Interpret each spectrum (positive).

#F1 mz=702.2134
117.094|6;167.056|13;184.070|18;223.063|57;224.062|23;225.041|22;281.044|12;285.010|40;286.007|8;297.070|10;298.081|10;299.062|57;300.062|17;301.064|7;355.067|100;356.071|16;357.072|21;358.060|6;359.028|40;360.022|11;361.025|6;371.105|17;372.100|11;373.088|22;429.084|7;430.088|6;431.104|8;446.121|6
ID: Reads as siloxane background ion. Retention 9.7 min.

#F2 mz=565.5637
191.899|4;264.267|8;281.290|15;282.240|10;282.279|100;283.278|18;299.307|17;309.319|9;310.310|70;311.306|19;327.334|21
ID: [M+H]+ of C36H72N2O2; probably N-[2-(hexadecanoylamino)ethyl]octadecanamide, CCCCCCCCCCCCCCCCCC(=O)NCCNC(=O)CCCCCCCCCCCCCCC or a near isomer. Class: Fatty Acyls. Retention 9.9 min.
Peak formulas, by exact mass: 264.267 C18H34N+ | 282.279 C18H36NO+ | 299.307 C18H39N2O+ | 310.310 C20H40NO+ | 311.306 C19H39N2O+
Structure candidates for C36H72N2O2 [M+H]+, most likely first: N-[2-(hexadecanoylamino)ethyl]octadecanamide, CCCCCCCCCCCCCCCCCC(=O)NCCNC(=O)CCCCCCCCCCCCCCC (73%) | not listed (27%)

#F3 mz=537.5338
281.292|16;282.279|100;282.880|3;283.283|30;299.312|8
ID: Ion C34H69N2O2+, likely [M+H]+ of C34H68N2O2; structure open. A better scan would help confirm this. Retention 10.1 min.
Peak formulas, by exact mass: 282.279 C18H36NO+
Structure candidates for C34H68N2O2 [M+H]+, most likely first: N-[2-(hexadecanoylamino)ethyl]hexadecanamide, CCCCCCCCCCCCCCCC(=O)NCCNC(=O)CCCCCCCCCCCCCCC (45%) | not listed (55%)

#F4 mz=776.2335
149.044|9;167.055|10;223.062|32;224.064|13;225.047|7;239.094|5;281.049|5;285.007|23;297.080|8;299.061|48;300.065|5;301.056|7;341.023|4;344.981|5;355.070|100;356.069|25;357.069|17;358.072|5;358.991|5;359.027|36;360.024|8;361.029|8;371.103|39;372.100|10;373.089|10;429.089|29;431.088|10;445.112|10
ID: Reads as siloxane background ion. Retention 10.2 min.

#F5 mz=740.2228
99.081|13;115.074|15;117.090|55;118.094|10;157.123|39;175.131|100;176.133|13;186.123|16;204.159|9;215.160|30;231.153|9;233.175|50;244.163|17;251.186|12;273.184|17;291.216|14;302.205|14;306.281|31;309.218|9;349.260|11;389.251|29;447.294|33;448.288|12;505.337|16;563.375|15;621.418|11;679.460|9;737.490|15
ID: No confident formula. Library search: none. Retention 10.3 min.

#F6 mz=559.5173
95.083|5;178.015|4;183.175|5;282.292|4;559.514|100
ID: The ion is C34H68N2NaO2+. Another ion of the same compound would help confirm this. Retention 10.3 min.

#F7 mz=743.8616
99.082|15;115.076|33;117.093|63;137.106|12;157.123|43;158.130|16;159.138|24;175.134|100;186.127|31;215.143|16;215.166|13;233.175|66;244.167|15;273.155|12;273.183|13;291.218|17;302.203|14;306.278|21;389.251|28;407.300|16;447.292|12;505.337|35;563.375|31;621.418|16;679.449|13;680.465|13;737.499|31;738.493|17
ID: Low-mass fragments fit 159.138 C9H19O2+, 157.123 C9H17O2+. No confident formula. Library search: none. Retention 10.3 min.

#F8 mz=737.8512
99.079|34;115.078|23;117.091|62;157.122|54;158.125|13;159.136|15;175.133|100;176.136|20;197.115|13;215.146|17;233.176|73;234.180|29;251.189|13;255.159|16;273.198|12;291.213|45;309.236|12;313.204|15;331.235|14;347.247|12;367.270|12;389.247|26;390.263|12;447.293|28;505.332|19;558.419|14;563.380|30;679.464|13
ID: Low-mass fragments fit 157.122 C9H17O2+, 117.091 C6H13O2+. No confident formula. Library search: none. Retention 10.3 min.

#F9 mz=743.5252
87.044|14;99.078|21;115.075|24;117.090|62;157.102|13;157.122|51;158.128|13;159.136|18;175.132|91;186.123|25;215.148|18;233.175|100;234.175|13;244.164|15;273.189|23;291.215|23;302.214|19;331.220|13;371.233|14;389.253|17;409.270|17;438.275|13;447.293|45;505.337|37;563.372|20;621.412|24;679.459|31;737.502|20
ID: Low-mass fragments fit 157.122 C9H17O2+, 157.102 C12H13+, 87.044 C4H7O2+. No confident formula. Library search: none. Retention 10.4 min.

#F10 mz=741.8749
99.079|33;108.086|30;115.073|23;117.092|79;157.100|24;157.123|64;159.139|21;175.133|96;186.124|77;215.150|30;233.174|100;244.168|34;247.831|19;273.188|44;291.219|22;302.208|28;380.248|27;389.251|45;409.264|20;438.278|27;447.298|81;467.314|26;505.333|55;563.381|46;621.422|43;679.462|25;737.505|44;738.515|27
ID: Low-mass fragments fit 157.123 C9H17O2+, 157.100 C12H13+, 117.092 C6H13O2+. No confident formula. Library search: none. Retention 10.7 min.

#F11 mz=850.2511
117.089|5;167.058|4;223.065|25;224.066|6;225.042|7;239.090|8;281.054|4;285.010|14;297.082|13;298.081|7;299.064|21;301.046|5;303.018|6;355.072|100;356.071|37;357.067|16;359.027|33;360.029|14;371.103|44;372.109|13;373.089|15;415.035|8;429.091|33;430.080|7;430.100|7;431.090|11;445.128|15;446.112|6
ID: Reads as siloxane background ion. Retention 10.7 min.

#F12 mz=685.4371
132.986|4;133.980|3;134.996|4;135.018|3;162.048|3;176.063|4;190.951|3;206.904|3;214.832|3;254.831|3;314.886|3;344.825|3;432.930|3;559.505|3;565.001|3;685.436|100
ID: Best ion formula, uncertain: C42H63NaO4P+. Another ion of the same compound would help confirm this. Retention 11.7 min.

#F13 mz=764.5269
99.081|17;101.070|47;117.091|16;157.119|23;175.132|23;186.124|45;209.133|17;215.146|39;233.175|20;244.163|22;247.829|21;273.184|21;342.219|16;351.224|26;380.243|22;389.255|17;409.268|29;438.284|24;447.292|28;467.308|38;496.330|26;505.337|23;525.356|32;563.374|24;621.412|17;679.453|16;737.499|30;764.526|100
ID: Low-mass fragments fit 117.091 C6H13O2+, 101.070 C4H9N2O+, 99.081 C6H11O+. No confident formula. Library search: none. Retention 11.8 min.

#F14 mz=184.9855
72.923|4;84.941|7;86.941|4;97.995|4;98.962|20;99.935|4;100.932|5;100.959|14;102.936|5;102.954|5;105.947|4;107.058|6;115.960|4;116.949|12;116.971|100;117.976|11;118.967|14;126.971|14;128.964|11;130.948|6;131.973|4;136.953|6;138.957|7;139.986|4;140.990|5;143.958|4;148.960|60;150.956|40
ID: Reads as inorganic or metal-containing ion. Retention 13.7 min.

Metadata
Acquired on: maXis
Run type: blank
Method: maXis qTOF, LC-MS/MS
Title: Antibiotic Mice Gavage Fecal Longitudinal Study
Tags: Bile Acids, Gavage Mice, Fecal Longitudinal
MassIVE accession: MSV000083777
